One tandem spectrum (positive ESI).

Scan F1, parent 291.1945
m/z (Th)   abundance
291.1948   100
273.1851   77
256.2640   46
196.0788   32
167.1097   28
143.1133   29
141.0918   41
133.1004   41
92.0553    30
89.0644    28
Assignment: Best ion formula, uncertain: C18H27O3+. Much of the strong signal is not assigned to this ion. Observed at 5.7 min.

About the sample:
Source given for the study: environmental samples
Mass spectrometer: maXis
This injection: material: house surface swab; setting: houses along an urbanization gradient, Amazon
Data set: Amazon urbanization - housing analysis
